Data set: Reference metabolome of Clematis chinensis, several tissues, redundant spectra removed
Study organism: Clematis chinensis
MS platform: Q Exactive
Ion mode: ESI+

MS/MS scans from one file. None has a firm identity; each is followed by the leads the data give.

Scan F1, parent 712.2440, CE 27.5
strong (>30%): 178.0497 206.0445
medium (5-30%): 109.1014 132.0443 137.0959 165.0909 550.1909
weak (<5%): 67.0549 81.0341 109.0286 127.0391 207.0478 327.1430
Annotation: Mass differences fit C6H10O5 to 550.1909. Formula candidates: C32H42NO17+ (score 0.88, explains 97%). The first would be C32H38O17 as [M+NH4]+. If C32H42NO17+: main product ions: 550.1909 C26H32NO12+, 206.0445 C10H8NO4+, 178.0497 C9H8NO3+, 165.0909 C10H13O2+, 137.0959 C9H13O+, 109.1014 C8H13+, 81.0341 C5H5O+.

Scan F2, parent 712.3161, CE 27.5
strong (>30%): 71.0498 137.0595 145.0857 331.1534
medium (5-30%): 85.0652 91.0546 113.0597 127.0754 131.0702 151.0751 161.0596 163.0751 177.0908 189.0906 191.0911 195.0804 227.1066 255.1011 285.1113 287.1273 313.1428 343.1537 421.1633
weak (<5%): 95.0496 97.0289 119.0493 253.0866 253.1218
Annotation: Tentative composition C34H50NO15+.
Annotated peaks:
  m/z 71.0498 C4H7O+
  m/z 85.0652 C5H9O+
  m/z 91.0546 C7H7+
  m/z 113.0597 C6H9O2+
  m/z 127.0754 C7H11O2+
  m/z 131.0702 C6H11O3+
  m/z 137.0595 C8H9O2+
  m/z 145.0857 C7H13O3+
  m/z 151.0751 C9H11O2+
  m/z 161.0596 C10H9O2+
  m/z 163.0751 C10H11O2+
  m/z 177.0908 C11H13O2+
  m/z 189.0906 C12H13O2+
  m/z 191.0911 C8H15O5+
  m/z 195.0804 C14H11O+
  m/z 227.1066 C15H15O2+
  m/z 253.0866 C16H13O3+
  m/z 255.1011 C16H15O3+
  m/z 285.1113 C17H17O4+
  m/z 287.1273 C17H19O4+
  m/z 313.1428 C19H21O4+
  m/z 331.1534 C19H23O5+
  m/z 343.1537 C20H23O5+

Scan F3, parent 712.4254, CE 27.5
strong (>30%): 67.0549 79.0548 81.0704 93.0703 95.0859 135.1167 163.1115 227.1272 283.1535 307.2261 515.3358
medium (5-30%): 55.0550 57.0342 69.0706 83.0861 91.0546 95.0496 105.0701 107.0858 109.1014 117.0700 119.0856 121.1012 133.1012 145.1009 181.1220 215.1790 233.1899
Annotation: C37H62NO12+; most likely C37H58O12 as [M+NH4]+. No structure assigned.
Annotated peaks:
  m/z 55.0550 C4H7+
  m/z 57.0342 C3H5O+
  m/z 67.0549 C5H7+
  m/z 69.0706 C5H9+
  m/z 79.0548 C6H7+
  m/z 81.0704 C6H9+
  m/z 83.0861 C6H11+
  m/z 91.0546 C7H7+
  m/z 93.0703 C7H9+
  m/z 95.0496 C6H7O+
  m/z 95.0859 C7H11+
  m/z 105.0701 C8H9+
  m/z 107.0858 C8H11+
  m/z 109.1014 C8H13+
  m/z 117.0700 C9H9+
  m/z 119.0856 C9H11+
  m/z 121.1012 C9H13+
  m/z 133.1012 C10H13+
  m/z 135.1167 C10H15+
  m/z 145.1009 C11H13+
  m/z 163.1115 C11H15O+
  m/z 181.1220 C11H17O2+
  m/z 215.1790 C16H23+
  m/z 227.1272 C12H19O4+
  m/z 233.1899 C16H25O+
  m/z 283.1535 C15H23O5+
  m/z 307.2261 C19H31O3+
  m/z 515.3358 C31H47O6+ (loss of C6H15NO6)
